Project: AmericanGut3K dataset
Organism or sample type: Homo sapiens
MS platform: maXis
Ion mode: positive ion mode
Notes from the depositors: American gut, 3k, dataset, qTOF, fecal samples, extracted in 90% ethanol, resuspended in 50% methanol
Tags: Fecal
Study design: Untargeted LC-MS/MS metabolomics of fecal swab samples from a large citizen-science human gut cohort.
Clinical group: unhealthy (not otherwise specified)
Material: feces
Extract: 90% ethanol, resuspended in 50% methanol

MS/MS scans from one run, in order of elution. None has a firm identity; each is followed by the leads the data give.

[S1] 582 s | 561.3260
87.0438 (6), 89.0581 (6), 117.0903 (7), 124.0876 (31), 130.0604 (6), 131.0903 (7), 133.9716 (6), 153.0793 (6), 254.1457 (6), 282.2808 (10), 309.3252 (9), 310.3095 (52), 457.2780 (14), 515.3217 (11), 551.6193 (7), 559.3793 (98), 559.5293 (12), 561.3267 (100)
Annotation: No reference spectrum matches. Formula: undetermined. Mass differences fit CH2O2 to 515.3217. Small ions: 87.0438 C4H7O2+.

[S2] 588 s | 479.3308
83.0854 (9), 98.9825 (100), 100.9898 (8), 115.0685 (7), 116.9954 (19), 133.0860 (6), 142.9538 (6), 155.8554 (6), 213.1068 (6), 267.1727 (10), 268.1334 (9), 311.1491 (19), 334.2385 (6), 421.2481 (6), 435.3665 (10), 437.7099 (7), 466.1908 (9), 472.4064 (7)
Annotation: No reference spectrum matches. Formula: undetermined. Small ions: 133.0860 C6H13O3+, 83.0854 C6H11+.

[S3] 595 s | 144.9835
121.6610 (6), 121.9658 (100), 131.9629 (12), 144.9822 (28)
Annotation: Tentative composition C5H2N2NaS+. A better scan would help confirm this. Much of the strong signal is not assigned to this ion.

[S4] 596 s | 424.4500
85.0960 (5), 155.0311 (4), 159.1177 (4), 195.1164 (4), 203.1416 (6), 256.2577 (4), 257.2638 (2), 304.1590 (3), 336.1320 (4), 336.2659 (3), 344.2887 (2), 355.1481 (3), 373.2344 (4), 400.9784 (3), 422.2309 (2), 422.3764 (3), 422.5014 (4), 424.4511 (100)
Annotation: Tentative composition C28H58NO+. A better scan would help confirm this.

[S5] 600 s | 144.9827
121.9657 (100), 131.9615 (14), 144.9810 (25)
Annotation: Likely inorganic or metal-containing ion.

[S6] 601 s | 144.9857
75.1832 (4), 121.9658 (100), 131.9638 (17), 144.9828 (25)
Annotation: Tentative composition C5H2N2NaS+. Much of the strong signal is not assigned to this ion.

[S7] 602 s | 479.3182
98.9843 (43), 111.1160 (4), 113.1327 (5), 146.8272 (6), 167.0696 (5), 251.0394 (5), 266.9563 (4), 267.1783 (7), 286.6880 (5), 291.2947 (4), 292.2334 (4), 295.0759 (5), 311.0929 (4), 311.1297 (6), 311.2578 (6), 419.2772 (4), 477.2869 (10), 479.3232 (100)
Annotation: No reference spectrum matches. Formula: undetermined. Small ions: 113.1327 C8H17+, 111.1160 C8H15+.

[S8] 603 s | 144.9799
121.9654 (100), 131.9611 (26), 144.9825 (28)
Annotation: Likely inorganic or metal-containing ion.

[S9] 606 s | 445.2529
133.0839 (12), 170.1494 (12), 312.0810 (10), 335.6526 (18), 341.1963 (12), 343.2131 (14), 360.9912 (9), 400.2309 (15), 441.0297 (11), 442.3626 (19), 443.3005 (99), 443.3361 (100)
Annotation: Tentative composition C24H38NaO6+. A better scan would help confirm this.

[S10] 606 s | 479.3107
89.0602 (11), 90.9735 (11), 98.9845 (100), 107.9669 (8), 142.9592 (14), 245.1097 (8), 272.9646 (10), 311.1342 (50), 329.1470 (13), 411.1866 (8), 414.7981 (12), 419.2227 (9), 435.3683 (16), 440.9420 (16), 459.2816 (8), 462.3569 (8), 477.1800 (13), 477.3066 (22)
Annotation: Tentative composition C24H48O7P+. A better scan would help confirm this.

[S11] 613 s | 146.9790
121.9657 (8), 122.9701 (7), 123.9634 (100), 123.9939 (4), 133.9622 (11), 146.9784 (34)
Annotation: Likely inorganic or metal-containing ion.

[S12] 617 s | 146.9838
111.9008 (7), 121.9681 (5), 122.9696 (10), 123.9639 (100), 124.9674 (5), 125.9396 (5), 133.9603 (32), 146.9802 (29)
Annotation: Likely inorganic or metal-containing ion.

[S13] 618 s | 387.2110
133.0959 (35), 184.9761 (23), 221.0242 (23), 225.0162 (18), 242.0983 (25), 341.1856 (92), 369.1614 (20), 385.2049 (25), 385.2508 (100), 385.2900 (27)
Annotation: Tentative composition C22H31N2O2S+. A better scan would help confirm this.

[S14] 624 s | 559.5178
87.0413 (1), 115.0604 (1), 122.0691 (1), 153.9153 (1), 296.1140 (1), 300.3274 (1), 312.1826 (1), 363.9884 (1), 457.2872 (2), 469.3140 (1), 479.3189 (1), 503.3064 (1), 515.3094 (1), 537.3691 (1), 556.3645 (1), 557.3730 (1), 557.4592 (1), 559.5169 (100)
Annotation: Tentative composition C34H68N2NaO2+. This ion alone may not settle the call.

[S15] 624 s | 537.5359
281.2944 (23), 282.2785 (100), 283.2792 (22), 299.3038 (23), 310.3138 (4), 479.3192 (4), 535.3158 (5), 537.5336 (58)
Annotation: Likely formula C34H68N2O2 ([M+H]+, ion C34H69N2O2+). A better scan would help confirm this.
Assigned peaks: 537.5336: C34H69N2O2+ (precursor) | 299.3038: C18H39N2O+ | 282.2785: C18H36NO+ | 281.2944: C18H37N2+
Possible structures for C34H68N2O2 [M+H]+ (probability): N-[2-(hexadecanoylamino)ethyl]hexadecanamide, CCCCCCCCCCCCCCCC(=O)NCCNC(=O)CCCCCCCCCCCCCCC 45% | none of these 55%

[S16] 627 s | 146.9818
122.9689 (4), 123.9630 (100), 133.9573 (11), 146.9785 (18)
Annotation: Likely inorganic or metal-containing ion.

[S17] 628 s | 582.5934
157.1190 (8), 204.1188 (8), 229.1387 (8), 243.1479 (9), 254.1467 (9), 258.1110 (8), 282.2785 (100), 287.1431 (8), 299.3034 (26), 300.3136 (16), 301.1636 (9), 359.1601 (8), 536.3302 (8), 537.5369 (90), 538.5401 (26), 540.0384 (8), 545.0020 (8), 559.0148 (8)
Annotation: Tentatively N-[2-(hexadecanoylamino)ethyl]octadecanamide, CCCCCCCCCCCCCCCCCC(=O)NCCNC(=O)CCCCCCCCCCCCCCC or a related isomer (C36H72N2O2, [M+NH4]+).
Assigned peaks: 537.5369: C34H69N2O2+ loss of C2H7N | 299.3034: C18H39N2O+ | 282.2785: C18H36NO+
Possible structures for C36H72N2O2 [M+NH4]+ (probability): N-[2-(hexadecanoylamino)ethyl]octadecanamide, CCCCCCCCCCCCCCCCCC(=O)NCCNC(=O)CCCCCCCCCCCCCCC 68% | none of these 32%

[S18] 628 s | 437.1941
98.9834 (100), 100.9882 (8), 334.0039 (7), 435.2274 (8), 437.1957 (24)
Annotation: Tentative composition C24H30NaO6+.
Possible structures for C24H30O6 [M+Na]+ (probability): Eplerenone, COC(=O)C1CC2=CC(=O)CCC2(C)C23OC2CC2(C)C(CCC24CCC(=O)O4)C13 15% | none of these 85%
